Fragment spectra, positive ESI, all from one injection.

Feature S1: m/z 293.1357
72.957 = 5.4
123.041 = 9.8 = C5H8NaO2+
163.074 = 6.4 = C8H12NaO2+
235.094 = 15.3 = C11H16NaO4+ (loss of C3H6O)
293.136 = 100.0 = C14H22NaO5+ (precursor)
-> Likely formula C14H22O5 ([M+Na]+, ion C14H22NaO5+). tR 132 s.

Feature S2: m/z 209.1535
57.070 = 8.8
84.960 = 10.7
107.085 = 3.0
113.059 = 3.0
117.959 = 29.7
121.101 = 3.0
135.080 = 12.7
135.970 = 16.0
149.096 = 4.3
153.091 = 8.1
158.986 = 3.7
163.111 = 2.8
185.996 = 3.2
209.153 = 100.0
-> Ion formula probably C13H21O2+. The call may need more than this one scan. tR 134 s.

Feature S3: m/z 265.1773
123.081 = 7.4 = C8H11O+
207.135 = 100.0 = C11H20NaO2+ (loss of C3H6O)
225.043 = 6.5
226.894 = 21.3
247.131 = 7.0
265.178 = 93.4 = C14H26NaO3+ (precursor)
-> Ion formula probably C14H26NaO3+. tR 136 s.

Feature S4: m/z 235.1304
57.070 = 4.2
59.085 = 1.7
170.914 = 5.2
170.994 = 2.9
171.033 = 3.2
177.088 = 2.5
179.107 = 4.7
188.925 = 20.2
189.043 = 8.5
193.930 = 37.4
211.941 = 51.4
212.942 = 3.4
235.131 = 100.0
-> Ion formula probably C12H20NaO3+. This ion alone may not settle the call. tR 134 s.

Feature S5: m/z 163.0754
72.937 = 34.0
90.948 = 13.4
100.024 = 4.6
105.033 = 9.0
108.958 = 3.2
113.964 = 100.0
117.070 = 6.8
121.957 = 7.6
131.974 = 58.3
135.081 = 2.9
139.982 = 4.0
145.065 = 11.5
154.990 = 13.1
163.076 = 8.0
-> Ion formula probably C10H11O2+. Much of the strong signal is not assigned to this ion. tR 136 s.

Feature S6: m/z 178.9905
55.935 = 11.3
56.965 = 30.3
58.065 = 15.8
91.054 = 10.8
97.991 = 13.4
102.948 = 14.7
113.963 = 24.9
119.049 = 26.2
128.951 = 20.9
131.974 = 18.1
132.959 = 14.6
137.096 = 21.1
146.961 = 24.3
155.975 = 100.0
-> Reads as inorganic or metal-containing ion. tR 129 s.

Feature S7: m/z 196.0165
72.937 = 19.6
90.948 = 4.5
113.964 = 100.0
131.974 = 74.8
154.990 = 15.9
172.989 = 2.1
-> Reads as inorganic or metal-containing ion. tR 131 s.

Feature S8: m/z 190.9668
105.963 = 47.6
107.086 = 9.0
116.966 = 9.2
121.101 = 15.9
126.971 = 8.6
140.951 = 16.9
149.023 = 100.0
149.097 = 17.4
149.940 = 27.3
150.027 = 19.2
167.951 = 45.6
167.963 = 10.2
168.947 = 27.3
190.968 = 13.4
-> Reads as inorganic or metal-containing ion. tR 135 s.

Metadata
Instrument: Q Exactive
Method: positive mode, C18 column, Q Exactive
Run type: blank
Study: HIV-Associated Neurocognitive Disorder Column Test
